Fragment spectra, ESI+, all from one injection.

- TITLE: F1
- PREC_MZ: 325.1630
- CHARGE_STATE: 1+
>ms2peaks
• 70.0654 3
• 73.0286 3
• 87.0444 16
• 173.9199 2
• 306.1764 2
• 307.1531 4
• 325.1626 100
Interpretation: Losses from the precursor: H2O to 307.1531. Low-mass fragments fit 87.0444 C4H7O2+, 73.0286 C3H5O2+, 70.0654 C4H8N+. RT 76 s.

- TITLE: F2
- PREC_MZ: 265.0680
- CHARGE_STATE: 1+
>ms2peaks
• 87.0441 4 "C4H7O2+"
• 93.0697 2 "C7H9+"
• 97.0648 1 "C6H9O+"
• 99.0439 2 "C5H7O2+"
• 109.0652 1 "C7H9O+"
• 137.0595 2 "C8H9O2+"
• 141.0909 2 "C8H13O2+"
• 155.0701 1 "C8H11O3+"
• 165.0910 1
• 183.1022 1
• 213.1114 1
• 225.1095 5
• 231.1218 1
• 265.0682 100 "precursor"
Interpretation: Ion formula probably C11H14NaO6+. A better scan would help confirm this. Estimated probability 0.74. RT 78 s.

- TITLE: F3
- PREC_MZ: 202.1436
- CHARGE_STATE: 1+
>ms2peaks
• 81.0701 29 "C6H9+"
• 83.0493 22 "C5H7O+"
• 95.0492 36 "C6H7O+"
• 95.0854 30 "C7H11+"
• 97.0650 59 "C6H9O+"
• 99.0442 31 "C5H7O2+"
• 109.0650 36 "C7H9O+"
• 123.0802 26 "C8H11O+"
• 125.0597 62 "C7H9O2+"
• 137.0177 43
• 137.0598 38
• 143.0703 39 "C7H11O3+"
• 159.0309 49
• 168.0363 100
Interpretation: Ion C10H20NO3+, likely [M+NH4]+ of C10H16O3; structure open. Estimated probability 0.81. RT 80 s.

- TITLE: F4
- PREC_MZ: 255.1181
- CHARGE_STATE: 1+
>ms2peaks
• 84.9600 7
• 87.0442 29 "C4H7O2+"
• 89.0598 79 "C4H9O2+"
• 97.0648 13 "C6H9O+"
• 123.0550 11
• 131.0704 6 "C6H11O3+"
• 133.0859 52 "C6H13O3+"
• 151.0969 6 "C6H15O4+"
• 177.1125 10 "C8H17O4+"
• 213.9226 10
• 232.9274 12
• 237.1249 15
• 239.1490 59
• 255.1212 100 "precursor"
Interpretation: Ion formula probably C11H20NaO5+. A better scan would help confirm this. Estimated probability 0.71. RT 75 s.

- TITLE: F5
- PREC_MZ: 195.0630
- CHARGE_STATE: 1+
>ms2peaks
• 58.0656 25
• 73.0287 21 "C3H5O2+"
• 89.0598 100 "C4H9O2+"
• 93.0700 20 "C7H9+"
• 107.0491 11 "C7H7O+"
• 107.0856 13
• 133.0860 26
• 135.0441 76 "C8H7O2+"
• 135.0805 16
• 137.0598 11 "C8H9O2+"
• 149.0965 15
• 177.0911 10
• 178.1228 9
• 195.0630 99 "precursor"
Interpretation: Ion formula probably C8H12NaO4+. A better scan would help confirm this. Estimated probability 0.77. RT 79 s.

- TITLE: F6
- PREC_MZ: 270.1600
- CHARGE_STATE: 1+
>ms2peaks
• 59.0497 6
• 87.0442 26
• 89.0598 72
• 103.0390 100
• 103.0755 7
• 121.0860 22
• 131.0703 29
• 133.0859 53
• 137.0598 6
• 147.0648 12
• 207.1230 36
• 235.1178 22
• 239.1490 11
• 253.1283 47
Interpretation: Low-mass fragments fit 121.0860 C5H13O3+, 89.0598 C4H9O2+, 59.0497 C3H7O+. RT 72 s.

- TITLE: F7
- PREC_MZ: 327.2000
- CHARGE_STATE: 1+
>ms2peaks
• 60.9838 2
• 73.0288 18 "C3H5O2+"
• 74.0968 2
• 87.0443 6 "C4H7O2+"
• 89.0598 100 "C4H9O2+"
• 98.9840 11
• 117.0549 3
• 133.0859 49 "C6H13O3+"
• 140.0672 2
• 169.7996 2
• 177.1122 14 "C8H17O4+"
• 181.0840 5
• 268.2779 3
• 283.1743 25 "C12H27O7+"
Interpretation: [M+H]+ of C14H30O8; best candidate, uncertain: heptaethylene glycol, OCCOCCOCCOCCOCCOCCOCCO. Class: Organooxygen compounds. Estimated probability 0.59. RT 71 s.
Chance of each structure for C14H30O8 [M+H]+: heptaethylene glycol, OCCOCCOCCOCCOCCOCCOCCO (0.59) | not listed (0.41)

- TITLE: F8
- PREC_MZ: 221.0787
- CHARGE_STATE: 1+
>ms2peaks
• 58.0657 41
• 90.9768 26
• 97.0648 21 "C6H9O+"
• 99.0441 19 "C5H7O2+"
• 119.0492 39 "C8H7O+"
• 124.0758 10
• 125.0596 25 "C7H9O2+"
• 135.0439 9 "C8H7O2+"
• 143.0702 31 "C7H11O3+"
• 160.0968 9
• 163.0388 16
• 171.1252 11
• 178.1226 39
• 221.0769 100 "precursor"
Interpretation: Ion C10H14NaO4+, likely [M+Na]+ of C10H14O4; structure open. Estimated probability 0.74. RT 80 s.
Chance of each structure for C10H14O4 [M+Na]+: Guaifenesin, COc1ccccc1OCC(O)CO (0.17) | not listed (0.83)

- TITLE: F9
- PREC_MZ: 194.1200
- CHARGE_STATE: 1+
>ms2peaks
• 58.0656 14 "C3H8N+"
• 87.0441 8 "C4H7O2+"
• 89.0598 62
• 107.0491 6 "C7H7O+"
• 107.0855 6 "C8H11+"
• 133.0859 14
• 135.0440 49 "C8H7O2+"
• 135.0802 6 "C9H11O+"
• 149.0121 5
• 149.0596 5 "C9H9O2+"
• 149.0960 5 "C10H13O+"
• 177.0907 4 "C11H13O2+"
• 178.1226 4
• 194.1176 100 "precursor"
Interpretation: Ion C11H16NO2+, likely [M+H]+ of C11H15NO2; structure open. Estimated probability 0.85. RT 78 s.

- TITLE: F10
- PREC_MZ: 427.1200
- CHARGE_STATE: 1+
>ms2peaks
• 72.9123 4
• 74.0969 5
• 137.0598 18 "C8H9O2+"
• 140.0682 46
• 151.0394 6 "C8H7O3+"
• 181.0836 6 "C8H14NaO3+"
• 222.1174 4
• 225.1104 18 "C10H18NaO4+"
• 269.1365 7
• 303.0862 19
• 427.1203 100 "precursor"
Interpretation: Ion C17H24NaO11+, likely [M+Na]+ of C17H24O11; structure open. This ion alone may not settle the call. Estimated probability 0.80. RT 74 s.

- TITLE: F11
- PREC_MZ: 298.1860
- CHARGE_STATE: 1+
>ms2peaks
• 87.0441 64 "C4H7O2+"
• 89.0598 41 "C4H9O2+"
• 103.0390 71 "C4H7O3+"
• 121.0858 29 "C5H13O3+"
• 131.0706 23 "C6H11O3+"
• 133.0859 58 "C6H13O3+"
• 136.0617 28
• 140.0679 31
• 147.0646 6 "C6H11O4+"
• 175.0970 6
• 207.1231 42 "C9H19O5+"
• 235.1172 27 "C10H19O6+"
• 253.1281 100 "C10H21O7+"
• 281.1338 32
Interpretation: Composition C12H28NO7+; not identified further. A better scan would help confirm this. Estimated probability 0.92. RT 74 s.

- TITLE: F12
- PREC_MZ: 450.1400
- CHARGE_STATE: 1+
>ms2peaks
• 123.0442 18 "C7H7O2+"
• 130.0499 40 "C5H8NO3+"
• 139.0392 7 "C7H7O3+"
• 147.0442 6 "C9H7O2+"
• 147.0767 48
• 148.0039 8
• 151.0388 59 "C8H7O3+"
• 209.0792 9
• 253.1036 5
• 265.0685 8
• 285.0770 5 "C16H13O5+"
• 303.0856 100 "C16H15O6+"
• 304.0911 18
• 330.0269 5
Interpretation: Ion formula probably C21H24NO10+. Estimated probability 0.52. RT 80 s.
Chance of each structure for C21H23NO10 [M+H]+: O=C(O)CCC(NCc1c(O)cc(O)c2c1OC(c1ccc(O)c(O)c1)C(O)C2)C(=O)O (in silico) (0.14) | not listed (0.86)

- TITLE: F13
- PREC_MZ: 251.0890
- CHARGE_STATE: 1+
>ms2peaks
• 59.0497 4 "C3H7O+"
• 73.0288 5 "C3H5O2+"
• 81.0702 5 "C6H9+"
• 85.0649 6 "C5H9O+"
• 101.0599 6 "C5H9O2+"
• 104.1073 22
• 109.0648 5 "C7H9O+"
• 132.1021 4
• 155.0705 10 "C8H11O3+"
• 191.0705 5 "C11H11O3+"
• 197.1166 10
• 229.0379 5
• 232.9289 10
• 251.0888 100 "precursor"
Interpretation: Ion C11H16NaO5+, likely [M+Na]+ of C11H16O5; structure open. A better scan would help confirm this. Estimated probability 0.72. RT 77 s.

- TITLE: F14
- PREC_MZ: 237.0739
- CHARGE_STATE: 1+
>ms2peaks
• 55.9350 4
• 73.0289 12 "C3H5O2+"
• 87.0441 29 "C4H7O2+"
• 95.0857 4 "C7H11+"
• 97.0647 4 "C6H9O+"
• 105.0333 5 "C7H5O+"
• 119.0856 4 "C9H11+"
• 155.1069 17
• 163.0757 4 "C10H11O2+"
• 177.0539 4 "C10H9O3+"
• 201.1129 4
• 213.9229 13
• 215.0598 4
• 237.0734 100 "precursor"
Interpretation: Ion formula probably C10H14NaO5+. A better scan would help confirm this. Estimated probability 0.69. RT 76 s.

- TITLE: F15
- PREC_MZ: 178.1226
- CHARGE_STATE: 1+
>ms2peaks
• 58.0656 18 "C3H8N+"
• 73.0287 8
• 81.0701 3 "C6H9+"
• 91.0543 10 "C7H7+"
• 99.0805 4 "C6H11O+"
• 105.0336 3 "C7H5O+"
• 119.0492 41 "C8H7O+"
• 120.0525 3
• 128.9509 6
• 135.9456 2
• 142.0943 3
• 146.9613 4
• 149.0122 3
• 178.1227 100 "precursor"
Interpretation: Ion C11H16NO+, likely [M]+ of C11H16NO; structure open. Estimated probability 0.82. RT 71 s.
Chance of each structure for C11H16NO [M]+: trimethyl(phenacyl)azanium, C[N+](C)(C)CC(=O)c1ccccc1 (0.51) | not listed (0.49)

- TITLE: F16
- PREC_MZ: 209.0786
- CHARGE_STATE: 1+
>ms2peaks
• 71.0495 12 "C4H7O+"
• 84.9599 21
• 87.0442 31 "C4H7O2+"
• 99.0441 11 "C5H7O2+"
• 107.0855 9 "C8H11+"
• 109.0649 26 "C7H9O+"
• 123.0806 16 "C8H11O+"
• 143.9968 9
• 149.0599 20 "C9H9O2+"
• 151.0755 34 "C9H11O2+"
• 151.1118 13
• 155.1068 13
• 184.9694 12
• 209.0786 100 "precursor"
Interpretation: Ion C9H14NaO4+, likely [M+Na]+ of C9H14O4; structure open. This ion alone may not settle the call. Estimated probability 0.73. RT 79 s.

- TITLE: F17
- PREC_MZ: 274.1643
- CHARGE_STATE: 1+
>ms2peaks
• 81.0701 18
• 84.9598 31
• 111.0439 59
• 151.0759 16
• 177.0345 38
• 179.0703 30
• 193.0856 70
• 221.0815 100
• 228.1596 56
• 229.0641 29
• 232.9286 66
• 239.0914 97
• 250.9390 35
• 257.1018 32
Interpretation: Ion formula probably C13H24NO5+. Much of the strong signal is not assigned to this ion. RT 77 s.

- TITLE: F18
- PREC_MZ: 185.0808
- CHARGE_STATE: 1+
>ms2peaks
• 84.9598 100
• 85.0649 60 "C5H9O+"
• 93.0700 28 "C7H9+"
• 107.0856 39 "C8H11+"
• 109.0648 52 "C7H9O+"
• 121.0649 29 "C8H9O+"
• 125.0598 75 "C7H9O2+"
• 126.0549 39
• 139.0755 33 "C8H11O2+"
• 143.9971 29
• 149.0597 29 "C9H9O2+"
• 151.0756 32
• 167.0701 30 "C9H11O3+"
• 167.1067 44
Interpretation: Ion C9H13O4+, likely [M+H]+ of C9H12O4; structure open. Estimated probability 0.79. RT 71 s.

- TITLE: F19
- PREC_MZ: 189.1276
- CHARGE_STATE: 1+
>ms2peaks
• 93.0699 15 "C7H9+"
• 99.0441 36
• 105.0698 21 "C8H9+"
• 125.0961 11 "C8H13O+"
• 127.0753 32
• 137.0597 33
• 145.1013 15 "C11H13+"
• 147.1169 100 "C11H15+"
• 148.1204 15
• 155.0702 21
• 156.0934 20 "C12H12+•"
• 171.1167 49 "C13H15+"
• 173.0811 57
• 189.1273 54 "precursor"
Interpretation: Ion formula probably C13H17O+. Estimated probability 0.78. RT 76 s.

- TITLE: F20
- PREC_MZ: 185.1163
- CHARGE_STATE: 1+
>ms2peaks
• 84.9599 100
• 85.0649 59 "C5H9O+"
• 97.0648 29 "C6H9O+"
• 107.0856 38 "C8H11+"
• 109.0649 48 "C7H9O+"
• 123.0803 27 "C8H11O+"
• 125.0598 74 "C7H9O2+"
• 125.0960 29 "C8H13O+"
• 126.0550 44
• 143.9969 26
• 149.0965 28 "C10H13O+"
• 151.0753 36 "C9H11O2+"
• 167.0701 25
• 167.1066 47 "C10H15O2+"
Interpretation: Ion C10H17O3+, likely [M+H]+ of C10H16O3; structure open. Estimated probability 0.82. RT 72 s.

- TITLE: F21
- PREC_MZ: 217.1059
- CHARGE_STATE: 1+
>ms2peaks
• 85.0286 14 "C4H5O2+"
• 95.0491 18 "C6H7O+"
• 111.0444 15 "C6H7O2+"
• 123.0803 14 "C8H11O+"
• 155.0703 29 "C8H11O3+"
• 165.0908 13
• 172.1332 85
• 173.0812 19 "C8H13O4+"
• 181.0860 22 "C10H13O3+"
• 183.0654 35 "C9H11O4+"
• 183.1012 22
• 194.9437 25
• 199.0961 17 "C10H15O4+"
• 217.1053 100 "precursor"
Interpretation: Ion formula probably C10H17O5+. A better scan would help confirm this. Estimated probability 0.84. RT 74 s.

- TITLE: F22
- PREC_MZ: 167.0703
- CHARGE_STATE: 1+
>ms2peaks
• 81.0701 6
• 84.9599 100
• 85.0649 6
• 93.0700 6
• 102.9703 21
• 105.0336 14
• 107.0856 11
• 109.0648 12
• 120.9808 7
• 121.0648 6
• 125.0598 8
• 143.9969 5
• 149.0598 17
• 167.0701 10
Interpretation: Ion C9H11O3+, likely [M+H]+ of C9H10O3; structure open. Much of the strong signal is not assigned to this ion. RT 73 s.

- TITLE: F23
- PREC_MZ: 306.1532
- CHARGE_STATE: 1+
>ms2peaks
• 69.0338 9 "C4H5O+"
• 84.0809 5 "C5H10N+"
• 85.0285 38 "C4H5O2+"
• 97.0287 5 "C5H5O2+"
• 99.0440 11 "C5H7O2+"
• 102.0912 5 "C5H12NO+"
• 103.0390 98 "C4H7O3+"
• 109.0284 4 "C6H5O2+"
• 113.0600 18 "C6H9O2+"
• 127.0390 42 "C6H7O3+"
• 130.0863 18 "C6H12NO2+"
• 131.0703 100 "C6H11O3+"
• 145.0494 10 "C6H9O4+"
• 265.0677 5
Interpretation: Ion formula probably C13H24NO7+. Estimated probability 0.51. RT 77 s.

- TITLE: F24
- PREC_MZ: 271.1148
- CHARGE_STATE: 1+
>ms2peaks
• 84.9598 9
• 87.0441 48 "C4H7O2+"
• 89.0598 58 "C4H9O2+"
• 103.0390 80 "C4H7O3+"
• 114.0914 73
• 121.0858 23 "C5H13O3+"
• 131.0704 27 "C6H11O3+"
• 133.0858 48 "C6H13O3+"
• 147.0651 10 "C6H11O4+"
• 192.9106 10
• 207.1232 29 "C9H19O5+"
• 235.1179 12 "C10H19O6+"
• 253.1282 30
• 271.1151 100 "precursor"
Interpretation: Ion formula probably C11H20NaO6+. A better scan would help confirm this. Estimated probability 0.76. RT 71 s.

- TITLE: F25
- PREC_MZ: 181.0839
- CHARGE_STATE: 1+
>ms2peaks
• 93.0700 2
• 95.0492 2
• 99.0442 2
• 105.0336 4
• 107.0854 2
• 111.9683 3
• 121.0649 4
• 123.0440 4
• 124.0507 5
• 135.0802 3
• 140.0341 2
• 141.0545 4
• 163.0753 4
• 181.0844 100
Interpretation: Ion formula probably C8H14NaO3+. A better scan would help confirm this. RT 70 s.

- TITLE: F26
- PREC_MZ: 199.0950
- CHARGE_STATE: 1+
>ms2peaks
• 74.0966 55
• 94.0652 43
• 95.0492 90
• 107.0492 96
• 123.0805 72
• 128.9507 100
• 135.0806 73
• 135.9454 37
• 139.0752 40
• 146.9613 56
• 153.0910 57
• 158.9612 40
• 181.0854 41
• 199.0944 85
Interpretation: Losses from the precursor: H2O to 181.0854. Low-mass fragments fit 94.0652 C6H8N+. RT 75 s.

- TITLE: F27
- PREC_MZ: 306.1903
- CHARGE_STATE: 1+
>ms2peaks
• 84.0809 30 "C5H10N+"
• 85.0286 55 "C4H5O2+"
• 87.0441 27 "C4H7O2+"
• 99.0439 35 "C5H7O2+"
• 102.0912 35 "C5H12NO+"
• 103.0389 57 "C4H7O3+"
• 113.0597 34 "C6H9O2+"
• 127.0389 51 "C6H7O3+"
• 130.0865 100 "C6H12NO2+"
• 145.0495 18 "C6H9O4+"
• 200.1288 16 "C10H18NO3+"
• 207.1021 19 "C12H15O3+"
• 225.1131 17 "C12H17O4+"
• 265.0684 77
Interpretation: Ion formula probably C14H28NO6+. Estimated probability 0.64. RT 81 s.

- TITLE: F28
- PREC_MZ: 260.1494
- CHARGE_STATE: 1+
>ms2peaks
• 81.0701 19 "C6H9+"
• 95.0493 40 "C6H7O+"
• 99.0441 31 "C5H7O2+"
• 109.0649 23 "C7H9O+"
• 123.0807 41 "C8H11O+"
• 153.0659 48
• 165.0916 28 "C10H13O2+"
• 189.0436 20
• 197.0486 35
• 214.1072 25 "C10H16NO4+"
• 215.0591 100
• 225.1118 23 "C12H17O4+"
• 233.0698 22
• 243.0540 31
Interpretation: Ion formula probably C12H22NO5+. A better scan would help confirm this. Estimated probability 0.81. RT 77 s.

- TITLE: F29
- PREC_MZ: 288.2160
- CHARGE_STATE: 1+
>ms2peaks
• 57.0705 10 "C4H9+"
• 71.0496 14 "C4H7O+"
• 71.0857 10 "C5H11+"
• 85.0284 12 "C4H5O2+"
• 86.0966 13 "C5H12N+"
• 90.9769 82
• 99.0440 11 "C5H7O2+"
• 127.0391 33 "C6H7O3+"
• 135.0438 13 "C8H7O2+"
• 147.1167 26 "C11H15+"
• 171.1142 27
• 189.1272 100 "C13H17O+"
• 207.1385 13 "C13H19O2+"
• 220.9337 13
Interpretation: Ion formula probably C15H30NO4+. A better scan would help confirm this. Estimated probability 0.67. RT 77 s.

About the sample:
Source: Homo sapiens
MS platform: Q Exactive
Time: day 8
Method: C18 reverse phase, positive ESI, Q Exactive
Extract: ethanol-water (9:1)
Material: oral cavity swab
Keywords: SEED, untargeted metabolomics, fecal
